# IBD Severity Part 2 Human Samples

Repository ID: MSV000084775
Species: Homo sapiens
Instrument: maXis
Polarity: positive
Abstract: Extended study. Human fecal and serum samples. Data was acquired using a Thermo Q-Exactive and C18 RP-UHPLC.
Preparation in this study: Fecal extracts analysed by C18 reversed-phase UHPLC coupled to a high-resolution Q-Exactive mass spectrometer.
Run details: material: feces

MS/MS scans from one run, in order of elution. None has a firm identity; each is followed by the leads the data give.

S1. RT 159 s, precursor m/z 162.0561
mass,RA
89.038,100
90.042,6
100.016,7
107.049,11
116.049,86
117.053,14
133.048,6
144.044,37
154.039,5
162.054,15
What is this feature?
Tentatively 2,4-Quinolinediol, Oc1cc(O)c2ccccc2n1 (C9H7NO2, [M+H]+). (p = 0.61).
Structure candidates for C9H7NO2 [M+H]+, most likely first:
- 2,4-Quinolinediol, Oc1cc(O)c2ccccc2n1 0.61
- 2,8-Quinolinediol, O=c1ccc2cccc(O)c2[nH]1 0.04
- something else 0.35
Assigned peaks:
- 162.054 precursor
- 144.044 C9H6NO+
- 116.049 C8H6N+
- 107.049 C7H7O+
- 89.038 C7H5+

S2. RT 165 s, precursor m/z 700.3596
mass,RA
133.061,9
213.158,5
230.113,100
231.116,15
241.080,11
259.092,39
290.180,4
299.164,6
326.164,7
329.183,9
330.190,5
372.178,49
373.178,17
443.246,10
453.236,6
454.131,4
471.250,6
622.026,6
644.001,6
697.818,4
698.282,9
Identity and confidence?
[M+H]+ of C30H49N7O12; a weak lead is CCC(C)C(NC(=O)C(CCC(=O)O)NC(=O)C(N)CCC(=O)O)C(=O)NC(C(=O)N1CCCC1C(=O)NC(CC(N)=O)C(=O)O)C(C)C or something close to it. A better scan would help confirm this. (p = 0.51).
Structure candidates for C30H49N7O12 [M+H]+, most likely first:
- CCC(C)C(NC(=O)C(CCC(=O)O)NC(=O)C(N)CCC(=O)O)C(=O)NC(C(=O)N1CCCC1C(=O)NC(CC(N)=O)C(=O)O)C(C)C 0.24
- something else 0.76
Assigned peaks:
- 290.180 C11H24N5O4+
- 213.158 C11H21N2O2+
- 133.061 C4H9N2O3+

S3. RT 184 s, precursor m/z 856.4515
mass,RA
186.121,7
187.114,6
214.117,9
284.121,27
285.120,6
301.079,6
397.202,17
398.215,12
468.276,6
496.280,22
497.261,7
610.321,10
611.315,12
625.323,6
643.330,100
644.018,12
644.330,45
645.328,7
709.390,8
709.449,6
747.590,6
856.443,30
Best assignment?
C37H62N9O14+; most likely C37H61N9O14 as [M+H]+. No structure assigned. A better scan would help confirm this. (p = 0.73)

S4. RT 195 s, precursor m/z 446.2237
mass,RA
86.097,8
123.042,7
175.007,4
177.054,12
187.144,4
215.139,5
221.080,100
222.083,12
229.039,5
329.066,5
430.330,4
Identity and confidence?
Best ion formula, uncertain: C24H32NO7+. (p = 0.73).
Assigned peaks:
- 221.080 C12H13O4+
- 177.054 C10H9O3+
- 123.042 C7H7O2+

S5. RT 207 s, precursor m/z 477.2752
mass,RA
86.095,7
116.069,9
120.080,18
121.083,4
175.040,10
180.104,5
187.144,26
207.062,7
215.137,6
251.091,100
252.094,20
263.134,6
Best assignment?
C24H37N4O6+; most likely C24H36N4O6 as [M+H]+. No structure assigned. A better scan would help confirm this. (p = 0.87).
Structure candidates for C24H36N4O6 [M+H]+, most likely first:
- CCC(C)C(NC(=O)C(N)C(C)O)C(=O)NC(Cc1ccccc1)C(=O)N1CCCC1C(=O)O (in silico) 0.11
- CC(C)CC(NC(=O)C(N)C(C)O)C(=O)NC(Cc1ccccc1)C(=O)N1CCCC1C(=O)O (in silico) 0.06
- something else 0.83
Assigned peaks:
- 263.134 C9H19N4O5+
- 215.137 C10H19N2O3+
- 187.144 C9H19N2O2+
- 120.080 C8H10N+
- 116.069 C5H10NO2+
- 86.095 C5H12N+

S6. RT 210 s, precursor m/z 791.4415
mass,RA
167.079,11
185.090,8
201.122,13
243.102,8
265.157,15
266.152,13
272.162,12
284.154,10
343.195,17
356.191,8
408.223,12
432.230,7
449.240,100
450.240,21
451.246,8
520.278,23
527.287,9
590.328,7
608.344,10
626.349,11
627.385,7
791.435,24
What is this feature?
C37H59N8O11+; most likely C37H58N8O11 as [M+H]+. No structure assigned. A better scan would help confirm this. (p = 0.75).
Structure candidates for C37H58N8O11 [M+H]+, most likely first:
- CC(NC(=O)C(NC(=O)C(N)C(C)O)C(C)C)C(=O)NC(C)C(=O)N1CCCC1C(=O)NC(CO)C(=O)NC(C(=O)NC(Cc1ccccc1)C(=O)O)C(C)C 0.28
- something else 0.72
Assigned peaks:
- 284.154 C8H22N5O6+
- 266.152 C18H20NO+

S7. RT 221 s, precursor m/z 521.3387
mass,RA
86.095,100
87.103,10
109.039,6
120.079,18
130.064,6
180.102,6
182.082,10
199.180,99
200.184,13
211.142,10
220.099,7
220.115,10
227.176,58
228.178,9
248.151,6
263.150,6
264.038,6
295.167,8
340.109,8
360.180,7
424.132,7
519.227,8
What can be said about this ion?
C27H45N4O6+; most likely C27H44N4O6 as [M+H]+. No structure assigned. A better scan would help confirm this. (p = 0.90).
Assigned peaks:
- 360.180 C20H26NO5+
- 211.142 C11H19N2O2+
- 199.180 C11H23N2O+
- 182.082 C9H12NO3+
- 180.102 C10H14NO2+
- 130.064 C9H8N+
- 120.079 C8H10N+
- 109.039 C5H5N2O+
- 86.095 C5H12N+

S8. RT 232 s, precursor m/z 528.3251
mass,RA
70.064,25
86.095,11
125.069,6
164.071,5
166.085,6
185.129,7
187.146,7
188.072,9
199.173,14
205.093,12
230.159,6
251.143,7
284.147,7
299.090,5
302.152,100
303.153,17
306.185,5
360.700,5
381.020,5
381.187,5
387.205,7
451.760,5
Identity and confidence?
C28H42N5O5+; most likely C28H41N5O5 as [M+H]+. No structure assigned. A better scan would help confirm this. (p = 0.83).
Assigned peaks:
- 381.187 C21H25N4O3+
- 306.185 C21H24NO+
- 302.152 C16H20N3O3+
- 299.090 C17H15O5+
- 251.143 C18H19O+
- 230.159 C9H20N5O2+
- 205.093 C6H13N4O4+
- 187.146 C14H19+
- 185.129 C9H17N2O2+
- 166.085 C9H12NO2+
- 164.071 C9H10NO2+
- 125.069 C6H9N2O+
- 86.095 C5H12N+
- 70.064 C4H8N+

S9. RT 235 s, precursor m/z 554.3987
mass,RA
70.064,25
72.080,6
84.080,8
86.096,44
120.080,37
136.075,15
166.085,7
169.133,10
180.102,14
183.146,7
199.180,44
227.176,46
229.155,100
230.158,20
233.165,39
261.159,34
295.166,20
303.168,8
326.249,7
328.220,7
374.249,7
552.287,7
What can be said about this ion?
C28H52N5O6+; most likely C28H51N5O6 as [M+H]+. No structure assigned. A better scan would help confirm this. (p = 0.78).
Assigned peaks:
- 374.249 C19H36NO6+
- 261.159 C15H21N2O2+
- 233.165 C14H21N2O+
- 199.180 C11H23N2O+
- 180.102 C10H14NO2+
- 169.133 C9H17N2O+
- 166.085 C9H12NO2+
- 136.075 C8H10NO+
- 120.080 C8H10N+
- 86.096 C5H12N+
- 84.080 C5H10N+
- 72.080 C4H10N+
- 70.064 C4H8N+

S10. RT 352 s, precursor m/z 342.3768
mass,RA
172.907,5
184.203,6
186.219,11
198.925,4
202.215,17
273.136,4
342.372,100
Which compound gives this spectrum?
C22H48NO+; most likely C22H48NO as [M]+. No structure assigned. A better scan would help confirm this. (p = 0.79).
Structure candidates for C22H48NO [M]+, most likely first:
- CCCCCCCCCC[N+](C)(C)CCCCCCCCCCO (in silico) 0.17
- something else 0.83
Assigned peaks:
- 342.372 precursor
- 202.215 C12H28NO+
- 186.219 C12H28N+

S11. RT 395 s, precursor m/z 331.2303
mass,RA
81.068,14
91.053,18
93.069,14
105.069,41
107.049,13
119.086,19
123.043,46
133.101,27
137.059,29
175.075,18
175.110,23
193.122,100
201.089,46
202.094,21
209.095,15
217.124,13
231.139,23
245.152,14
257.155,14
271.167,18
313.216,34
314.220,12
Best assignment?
[M+H]+ of C21H30O3; a weak lead is 11-Hydroxy-THC, CCCCCc1cc(O)c2c(c1)OC(C)(C)C1CCC(CO)=CC21 or something close to it. (p = 0.64).
Structure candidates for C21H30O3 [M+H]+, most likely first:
- 11-Hydroxy-THC, CCCCCc1cc(O)c2c(c1)OC(C)(C)C1CCC(CO)=CC21 0.34
- 7-Hydroxycannabidiol, C=C(C)C1CCC(CO)=CC1c1c(O)cc(CCCCC)cc1O 0.18
- 8-Hydroxy-delta-9-THC, CCCCCc1cc(O)c2c(c1)OC(C)(C)C1CC(O)C(C)=CC21 0.11
- 6beta-hydroxycannabidiol, C=C(C)C1CC(O)C(C)=CC1c1c(O)cc(CCCCC)cc1O 0.09
- CCCCCc1cc(O)c2c(c1)OC(C)(C)C1CC=C(C)C(O)C21 0.04
- something else 0.24
Assigned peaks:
- 313.216 C21H29O2+
- 271.167 C18H23O2+
- 257.155 C17H21O2+
- 245.152 C16H21O2+
- 231.139 C15H19O2+
- 201.089 C13H13O2+
- 193.122 C12H17O2+
- 175.110 C12H15O+
- 175.075 C11H11O2+
- 137.059 C8H9O2+
- 133.101 C10H13+
- 123.043 C7H7O2+
- 119.086 C9H11+
- 107.049 C7H7O+
- 105.069 C8H9+
- 93.069 C7H9+
- 91.053 C7H7+
- 81.068 C6H9+

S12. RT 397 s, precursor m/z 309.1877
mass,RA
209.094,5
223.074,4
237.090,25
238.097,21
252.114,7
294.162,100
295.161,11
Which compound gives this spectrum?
Best ion formula, uncertain: C21H25O2+. (p = 0.64).
Assigned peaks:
- 237.090 C16H13O2+
- 223.074 C15H11O2+
- 209.094 C15H13O+

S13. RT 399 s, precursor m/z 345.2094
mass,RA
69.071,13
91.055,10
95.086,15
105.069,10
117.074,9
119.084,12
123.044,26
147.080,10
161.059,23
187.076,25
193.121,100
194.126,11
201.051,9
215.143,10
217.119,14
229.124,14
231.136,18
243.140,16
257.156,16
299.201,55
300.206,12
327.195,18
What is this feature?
Tentatively 11-Nor-9-carboxy-.DELTA.9-THC, CCCCCc1cc(O)c2c(c1)OC(C)(C)C1CCC(C(=O)O)=CC21 (C21H28O4, [M+H]+). (p = 0.56).
Structure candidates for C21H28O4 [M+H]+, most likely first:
- 11-Nor-9-carboxy-.DELTA.9-THC, CCCCCc1cc(O)c2c(c1)OC(C)(C)C1CCC(C(=O)O)=CC21 0.56
- C=C(C)C1CCC(C(=O)O)=CC1c1c(O)cc(CCCCC)cc1O 0.14
- something else 0.30
Assigned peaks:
- 327.195 C21H27O3+
- 299.201 C20H27O2+
- 231.136 C15H19O2+
- 229.124 C15H17O2+
- 217.119 C14H17O2+
- 215.143 C15H19O+
- 193.121 C12H17O2+
- 187.076 C12H11O2+
- 161.059 C10H9O2+
- 147.080 C10H11O+
- 123.044 C7H7O2+
- 119.084 C9H11+
- 105.069 C8H9+
- 95.086 C7H11+
- 91.055 C7H7+
- 69.071 C5H9+
